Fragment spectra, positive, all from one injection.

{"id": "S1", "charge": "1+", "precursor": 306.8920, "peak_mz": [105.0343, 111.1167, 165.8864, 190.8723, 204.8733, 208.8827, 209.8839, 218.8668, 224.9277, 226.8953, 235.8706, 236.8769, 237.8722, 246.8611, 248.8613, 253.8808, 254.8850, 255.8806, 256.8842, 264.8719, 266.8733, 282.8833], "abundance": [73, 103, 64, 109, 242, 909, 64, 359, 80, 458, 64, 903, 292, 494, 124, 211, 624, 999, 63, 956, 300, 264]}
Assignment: Reads as inorganic or metal-containing ion. Retention 14.7 min.

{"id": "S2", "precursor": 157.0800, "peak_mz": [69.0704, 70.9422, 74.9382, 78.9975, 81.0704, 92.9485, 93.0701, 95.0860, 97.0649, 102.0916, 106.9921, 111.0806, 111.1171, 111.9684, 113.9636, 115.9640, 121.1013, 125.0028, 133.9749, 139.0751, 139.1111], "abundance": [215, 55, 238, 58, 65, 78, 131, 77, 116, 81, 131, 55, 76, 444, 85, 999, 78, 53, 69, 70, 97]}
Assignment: By mass alone: 121.1013 C9H13+, 95.0860 C7H11+, 93.0701 C7H9+, 81.0704 C6H9+, 69.0704 C5H9+. Formula: undetermined. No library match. Retention 14.7 min.

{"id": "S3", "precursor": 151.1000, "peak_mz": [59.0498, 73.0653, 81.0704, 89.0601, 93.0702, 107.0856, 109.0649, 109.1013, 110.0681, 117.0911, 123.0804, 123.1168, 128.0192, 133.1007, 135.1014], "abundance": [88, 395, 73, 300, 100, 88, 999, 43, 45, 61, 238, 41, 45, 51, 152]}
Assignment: By mass alone: 123.0804 C8H11O+, 109.0649 C7H9O+, 107.0856 C8H11+, 93.0702 C7H9+, 81.0704 C6H9+. Formula: undetermined. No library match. Retention 14.7 min.

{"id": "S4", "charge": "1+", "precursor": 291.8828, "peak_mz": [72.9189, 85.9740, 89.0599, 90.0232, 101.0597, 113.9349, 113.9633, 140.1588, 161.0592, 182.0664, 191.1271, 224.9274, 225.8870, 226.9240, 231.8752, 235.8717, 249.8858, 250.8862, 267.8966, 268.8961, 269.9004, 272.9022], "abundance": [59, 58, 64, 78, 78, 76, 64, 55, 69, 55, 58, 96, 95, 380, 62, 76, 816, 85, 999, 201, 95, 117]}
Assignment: Reads as inorganic or metal-containing ion. Retention 14.7 min.

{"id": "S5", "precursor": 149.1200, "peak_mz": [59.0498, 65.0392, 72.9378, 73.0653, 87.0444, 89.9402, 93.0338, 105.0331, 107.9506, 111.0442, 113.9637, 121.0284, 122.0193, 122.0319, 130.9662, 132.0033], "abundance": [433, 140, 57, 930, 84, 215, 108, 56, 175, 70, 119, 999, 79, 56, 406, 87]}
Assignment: Formula: undetermined. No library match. Retention 14.7 min.

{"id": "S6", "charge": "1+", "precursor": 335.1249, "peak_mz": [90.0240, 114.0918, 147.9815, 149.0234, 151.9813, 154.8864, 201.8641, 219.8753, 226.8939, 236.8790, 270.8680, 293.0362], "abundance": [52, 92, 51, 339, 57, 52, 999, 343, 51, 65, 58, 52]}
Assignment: The ion is C19H20NaO4+. Another ion of the same compound would help confirm this. Some main peaks are unassigned, so the spectrum may be mixed. Retention 14.7 min.

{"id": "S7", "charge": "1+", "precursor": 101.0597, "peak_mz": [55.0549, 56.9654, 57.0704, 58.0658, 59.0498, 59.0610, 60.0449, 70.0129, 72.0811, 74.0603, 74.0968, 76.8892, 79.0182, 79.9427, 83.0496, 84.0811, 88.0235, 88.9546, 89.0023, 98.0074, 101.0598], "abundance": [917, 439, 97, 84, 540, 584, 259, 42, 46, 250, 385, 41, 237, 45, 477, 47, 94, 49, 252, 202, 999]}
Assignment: The ion is C5H9O2+. Possibly formed in the source. Retention 14.7 min.

{"id": "S8", "charge": "1+", "precursor": 236.1122, "peak_mz": [57.0705, 59.0497, 72.9192, 89.0603, 101.0601, 113.9636, 116.9637, 126.9720, 130.9791, 131.9506, 154.9669, 159.0648, 160.0687, 163.0052, 172.9769, 175.1487, 189.0202, 194.9409, 207.0311, 208.0349, 217.1956, 217.9893], "abundance": [63, 83, 63, 88, 257, 310, 76, 93, 58, 63, 89, 999, 57, 79, 82, 64, 88, 96, 298, 84, 188, 66], "assignment": ["C4H9+", "C3H7O+", "", "C4H9O2+", "C5H9O2+", "", "", "", "", "", "", "C7H11O4+", "", "", "", "", "", "", "", "", "", ""]}
Assignment: Likely triacetin, CC(=O)OCC(COC(C)=O)OC(C)=O or a close isomer (C9H14O6, [M+NH4]+). Retention 14.7 min.
Chance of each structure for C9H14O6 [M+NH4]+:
  triacetin, CC(=O)OCC(COC(C)=O)OC(C)=O, p=36%
  1,1-diacetyloxypropan-2-yl acetate, CC(=O)OC(C)C(OC(C)=O)OC(C)=O, p=8%
  something else, p=56%

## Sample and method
Listed for the study as a whole: Bacteria, Fungi
Mass spectrometer: Q Exactive Plus
Material: building material coupon swab
Setting: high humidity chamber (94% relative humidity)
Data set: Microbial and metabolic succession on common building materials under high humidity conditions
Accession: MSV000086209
